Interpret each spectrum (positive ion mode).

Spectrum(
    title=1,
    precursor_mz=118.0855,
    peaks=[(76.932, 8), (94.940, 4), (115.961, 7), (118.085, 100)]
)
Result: Best ion formula, uncertain: C5H12NO2+. Eluted at 615 s.

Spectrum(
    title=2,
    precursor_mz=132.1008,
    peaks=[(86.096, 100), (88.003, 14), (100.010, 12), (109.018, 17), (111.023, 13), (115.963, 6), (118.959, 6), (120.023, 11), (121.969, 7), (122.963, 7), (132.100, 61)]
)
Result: Best ion formula, uncertain: C6H14NO2+. This scan alone may not settle the call. Confidence 0.66. Eluted at 578 s.
Peak assignments: 86.096 = C5H12N+ (loss of CH2O2) | 132.100 = C6H14NO2+ (precursor)
Possible structures for C6H13NO2 [M+H]+ (probability): Leucine, CC(C)CC(N)C(=O)O (39%) | Isoleucine, CCC(C)C(N)C(=O)O (5%) | other (56%)

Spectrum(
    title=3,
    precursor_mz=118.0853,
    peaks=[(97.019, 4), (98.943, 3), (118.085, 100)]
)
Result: Best ion formula, uncertain: C5H12NO2+. This scan alone may not settle the call. Eluted at 546 s.

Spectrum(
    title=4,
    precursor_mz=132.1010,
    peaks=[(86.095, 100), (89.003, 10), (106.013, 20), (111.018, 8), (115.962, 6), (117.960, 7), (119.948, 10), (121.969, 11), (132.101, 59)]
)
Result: Best ion formula, uncertain: C6H14NO2+. This scan alone may not settle the call. Eluted at 615 s.

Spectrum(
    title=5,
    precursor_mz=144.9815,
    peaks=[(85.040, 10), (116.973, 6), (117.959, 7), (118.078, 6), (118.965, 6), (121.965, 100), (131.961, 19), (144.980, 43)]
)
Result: Best ion formula, uncertain: C2H7ClO3P+. This scan alone may not settle the call. Much of the strong signal is not assigned to this ion. Eluted at 576 s.

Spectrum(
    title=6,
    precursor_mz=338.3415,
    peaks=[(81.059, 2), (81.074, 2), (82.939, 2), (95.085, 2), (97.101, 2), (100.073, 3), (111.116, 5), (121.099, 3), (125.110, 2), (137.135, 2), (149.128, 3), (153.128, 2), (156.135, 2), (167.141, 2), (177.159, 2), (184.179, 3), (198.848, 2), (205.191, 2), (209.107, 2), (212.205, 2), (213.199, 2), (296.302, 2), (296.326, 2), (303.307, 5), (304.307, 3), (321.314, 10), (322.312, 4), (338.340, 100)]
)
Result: Likely the lipid FA 22:1 amide (C22H43NO, [M+H]+). Eluted at 561 s.

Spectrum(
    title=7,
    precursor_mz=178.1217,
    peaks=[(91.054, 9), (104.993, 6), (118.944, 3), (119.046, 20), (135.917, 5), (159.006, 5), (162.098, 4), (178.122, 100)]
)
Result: Best ion formula, uncertain: C11H16NO+. Eluted at 516 s.

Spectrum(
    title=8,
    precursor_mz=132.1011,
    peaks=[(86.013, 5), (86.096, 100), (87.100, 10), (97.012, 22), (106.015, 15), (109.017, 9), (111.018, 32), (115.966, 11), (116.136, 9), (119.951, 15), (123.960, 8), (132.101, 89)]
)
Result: Likely formula C6H13NO2 ([M+H]+, ion C6H14NO2+). Eluted at 513 s.

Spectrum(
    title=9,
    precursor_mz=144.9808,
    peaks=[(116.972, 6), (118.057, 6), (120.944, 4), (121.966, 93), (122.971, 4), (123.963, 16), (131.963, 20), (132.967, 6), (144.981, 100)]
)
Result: Likely inorganic or metal-containing ion. Confidence 0.80. Eluted at 608 s.

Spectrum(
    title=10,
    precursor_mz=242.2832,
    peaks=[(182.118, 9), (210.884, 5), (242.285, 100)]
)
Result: Ion formula C16H36N+; adduct and structure open. This scan alone may not settle the call. Eluted at 582 s.

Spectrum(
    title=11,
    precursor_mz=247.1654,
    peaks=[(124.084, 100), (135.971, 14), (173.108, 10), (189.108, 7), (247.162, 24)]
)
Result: Ion formula C12H19N6+; adduct and structure open. This scan alone may not settle the call. Much of the strong signal is not assigned to this ion. Eluted at 588 s.

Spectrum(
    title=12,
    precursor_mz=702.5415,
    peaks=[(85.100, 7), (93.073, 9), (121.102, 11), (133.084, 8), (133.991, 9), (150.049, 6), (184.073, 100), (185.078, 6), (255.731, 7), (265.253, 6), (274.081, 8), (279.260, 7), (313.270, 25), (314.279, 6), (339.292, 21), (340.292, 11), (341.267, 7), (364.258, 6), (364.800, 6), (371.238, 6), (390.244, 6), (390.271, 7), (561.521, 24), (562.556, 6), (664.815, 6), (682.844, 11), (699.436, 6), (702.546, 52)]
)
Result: Best ion formula, uncertain: C39H77NO7P+. Confidence 0.74. Eluted at 557 s.
Peak assignments: 85.100 = C6H13+ | 184.073 = C5H15NO4P+ | 265.253 = C18H33O+ | 274.081 = C11H17NO5P+ | 313.270 = C19H37O3+ | 339.292 = C24H37N+• | 341.267 = C20H37O4+ | 364.258 = C18H39NO4P+ | 561.521 = C37H69O3+ (loss of C2H8NO4P) | 562.556 = C37H72NO2+ (loss of C2H5O5P) | 702.546 = C39H77NO7P+ (precursor)

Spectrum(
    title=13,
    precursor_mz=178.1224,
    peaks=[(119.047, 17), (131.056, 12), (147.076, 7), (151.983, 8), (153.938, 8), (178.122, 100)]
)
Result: Ion formula C11H16NO+; adduct and structure open. This scan alone may not settle the call. Eluted at 550 s.

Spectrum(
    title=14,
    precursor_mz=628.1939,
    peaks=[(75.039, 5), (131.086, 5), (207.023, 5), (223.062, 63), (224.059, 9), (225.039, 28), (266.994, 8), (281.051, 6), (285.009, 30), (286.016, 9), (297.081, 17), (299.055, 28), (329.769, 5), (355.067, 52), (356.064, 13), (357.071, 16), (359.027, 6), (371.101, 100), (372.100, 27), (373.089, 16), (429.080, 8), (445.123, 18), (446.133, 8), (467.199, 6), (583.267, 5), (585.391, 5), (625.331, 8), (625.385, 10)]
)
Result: Likely siloxane background ion. This scan alone may not settle the call. Confidence 0.93. Eluted at 557 s.

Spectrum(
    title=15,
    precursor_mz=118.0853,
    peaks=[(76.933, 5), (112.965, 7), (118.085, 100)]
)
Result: Best ion formula, uncertain: C5H12NO2+. This scan alone may not settle the call. Eluted at 513 s.

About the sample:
Mass spectrometer: maXis
Run type: blank
Title: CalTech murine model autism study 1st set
